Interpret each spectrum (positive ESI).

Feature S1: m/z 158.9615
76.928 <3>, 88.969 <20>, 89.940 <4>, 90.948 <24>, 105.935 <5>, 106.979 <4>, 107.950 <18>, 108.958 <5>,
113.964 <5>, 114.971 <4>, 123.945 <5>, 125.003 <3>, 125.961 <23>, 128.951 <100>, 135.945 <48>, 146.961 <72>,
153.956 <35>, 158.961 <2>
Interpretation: Likely inorganic or metal-containing ion. Confidence 0.80. RT 0.5 min.

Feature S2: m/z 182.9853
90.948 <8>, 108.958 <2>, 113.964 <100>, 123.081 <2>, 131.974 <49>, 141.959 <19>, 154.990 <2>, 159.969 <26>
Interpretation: Likely inorganic or metal-containing ion. Confidence 0.80. RT 0.5 min.

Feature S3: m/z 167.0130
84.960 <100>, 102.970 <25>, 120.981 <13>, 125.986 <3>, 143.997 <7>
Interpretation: Likely inorganic or metal-containing ion. Confidence 0.80. RT 0.5 min.

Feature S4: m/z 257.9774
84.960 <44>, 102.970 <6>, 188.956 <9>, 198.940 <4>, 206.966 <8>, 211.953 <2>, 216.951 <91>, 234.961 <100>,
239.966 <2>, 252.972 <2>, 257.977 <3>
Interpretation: Likely inorganic or metal-containing ion. Confidence 0.80. RT 0.6 min.

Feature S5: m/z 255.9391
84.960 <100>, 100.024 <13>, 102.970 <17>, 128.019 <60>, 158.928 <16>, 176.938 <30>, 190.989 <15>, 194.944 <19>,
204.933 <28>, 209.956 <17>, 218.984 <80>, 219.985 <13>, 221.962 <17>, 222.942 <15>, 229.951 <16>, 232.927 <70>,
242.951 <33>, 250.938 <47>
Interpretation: Likely inorganic or metal-containing ion. Confidence 0.80. RT 0.6 min.

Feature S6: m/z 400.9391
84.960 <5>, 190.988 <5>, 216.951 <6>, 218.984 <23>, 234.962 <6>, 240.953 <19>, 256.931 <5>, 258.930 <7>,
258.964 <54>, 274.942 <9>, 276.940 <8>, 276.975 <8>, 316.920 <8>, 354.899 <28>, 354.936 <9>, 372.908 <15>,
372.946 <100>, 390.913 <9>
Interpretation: Likely inorganic or metal-containing ion. Confidence 0.80. RT 0.6 min.

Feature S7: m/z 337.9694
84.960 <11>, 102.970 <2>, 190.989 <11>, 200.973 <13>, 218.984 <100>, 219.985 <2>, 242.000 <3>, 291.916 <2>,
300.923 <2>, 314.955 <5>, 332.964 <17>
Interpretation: Likely inorganic or metal-containing ion. Confidence 0.80. RT 0.6 min.

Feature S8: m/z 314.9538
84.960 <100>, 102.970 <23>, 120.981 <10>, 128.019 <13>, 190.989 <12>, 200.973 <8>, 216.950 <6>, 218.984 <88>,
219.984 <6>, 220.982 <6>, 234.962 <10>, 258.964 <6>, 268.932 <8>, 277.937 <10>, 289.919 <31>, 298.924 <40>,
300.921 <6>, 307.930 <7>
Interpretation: Likely inorganic or metal-containing ion. Confidence 0.80. RT 0.6 min.

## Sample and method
Source given for the study: environmental samples
Acquired on: Q Exactive
Sample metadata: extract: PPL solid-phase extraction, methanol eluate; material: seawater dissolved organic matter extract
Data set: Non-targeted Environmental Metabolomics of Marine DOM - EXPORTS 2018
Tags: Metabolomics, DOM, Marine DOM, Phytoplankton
